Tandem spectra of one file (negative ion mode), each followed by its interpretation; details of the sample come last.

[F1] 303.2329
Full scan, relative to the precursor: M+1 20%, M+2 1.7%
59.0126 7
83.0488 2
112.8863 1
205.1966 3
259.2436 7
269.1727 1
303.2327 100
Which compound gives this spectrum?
Best ion formula, uncertain: C20H31O2-. A better scan would help confirm this. Retention 130 s. Energy setting: 40.

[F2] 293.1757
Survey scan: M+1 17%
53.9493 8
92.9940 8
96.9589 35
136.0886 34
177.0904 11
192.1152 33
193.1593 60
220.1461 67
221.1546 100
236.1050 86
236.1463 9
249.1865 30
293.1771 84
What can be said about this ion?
Formula candidates: C17H25O4- 0.78. If C17H25O4-: fragments: 249.1865 C16H25O2-, 221.1546 C14H21O2-, 193.1593 C13H21O-. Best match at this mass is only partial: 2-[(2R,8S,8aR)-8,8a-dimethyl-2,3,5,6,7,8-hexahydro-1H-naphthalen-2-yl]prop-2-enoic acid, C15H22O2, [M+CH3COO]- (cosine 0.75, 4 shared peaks). Retention 130 s. Energy setting: 40.

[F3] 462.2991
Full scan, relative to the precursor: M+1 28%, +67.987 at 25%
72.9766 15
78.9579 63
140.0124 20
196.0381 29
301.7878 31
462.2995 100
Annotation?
The ion is C23H45NO6P-. A better scan would help confirm this. Retention 131 s. Energy setting: 40.

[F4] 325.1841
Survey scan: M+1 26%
60.0650 6
77.0136 6
93.0913 5
97.1358 7
183.0113 41 C8H7O3S-
301.7826 9
325.1847 100 precursor
Which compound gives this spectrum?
Tentatively 4-dodecan-3-ylbenzenesulfonic acid, CCCCCCCCCC(CC)c1ccc(S(=O)(=O)O)cc1 or a related isomer (C18H30O3S, [M-H]-). A better scan would help confirm this. Retention 132 s. Energy setting: 40.
Possible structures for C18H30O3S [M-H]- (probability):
  4-dodecan-3-ylbenzenesulfonic acid, CCCCCCCCCC(CC)c1ccc(S(=O)(=O)O)cc1 0.22
  Dodecylbenzenesulfonic acid, CCCCCCCCCCCCc1ccc(S(=O)(=O)O)cc1 0.07
  4-dodecan-4-ylbenzenesulfonic acid, CCCCCCCCC(CCC)c1ccc(S(=O)(=O)O)cc1 0.05
  4-dodecan-6-ylbenzenesulfonic acid, CCCCCCC(CCCCC)c1ccc(S(=O)(=O)O)cc1 0.05
  4-dodecan-5-ylbenzenesulfonic acid, CCCCCCCC(CCCC)c1ccc(S(=O)(=O)O)cc1 0.05
  other 0.56

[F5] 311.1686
65.9395 5
122.9233 6
158.9944 6
183.0114 42 C8H7O3S-
311.1685 100 precursor
Annotation?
Best ion formula, uncertain: C17H27O3S-. Retention 132 s. Energy setting: 40.
Possible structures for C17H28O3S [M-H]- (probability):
  C11-LAS, CCCCCCC(CCCC)c1ccc(S(=O)(=O)O)cc1 0.25
  4-undecan-3-ylbenzenesulfonic acid, CCCCCCCCC(CC)c1ccc(S(=O)(=O)O)cc1 0.04
  other 0.71

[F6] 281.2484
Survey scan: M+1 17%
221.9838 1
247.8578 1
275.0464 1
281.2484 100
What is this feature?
Best ion formula, uncertain: C18H33O2-. A better scan would help confirm this. Retention 133 s. Energy setting: 40.

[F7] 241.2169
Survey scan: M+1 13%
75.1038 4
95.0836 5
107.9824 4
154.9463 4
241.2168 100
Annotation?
Best ion formula, uncertain: C15H29O2-. A better scan would help confirm this. Retention 133 s. Energy setting: 40.

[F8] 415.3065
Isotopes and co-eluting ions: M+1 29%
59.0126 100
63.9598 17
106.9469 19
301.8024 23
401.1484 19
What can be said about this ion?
Best ion formula, uncertain: C23H43O6-. A better scan would help confirm this. Retention 133 s. Energy setting: 40.

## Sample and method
Sample origin: Homo sapiens; Rickettsia parkeri
Mass spectrometer: Thermo Q Exactive HF hybrid Orbitrap
Preparation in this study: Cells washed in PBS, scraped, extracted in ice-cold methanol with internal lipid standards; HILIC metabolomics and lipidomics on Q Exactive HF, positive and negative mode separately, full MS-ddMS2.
Sample: material: A549 cells; treatment: Rickettsia parkeri infection; strain: A549; time: 4 days
Dataset: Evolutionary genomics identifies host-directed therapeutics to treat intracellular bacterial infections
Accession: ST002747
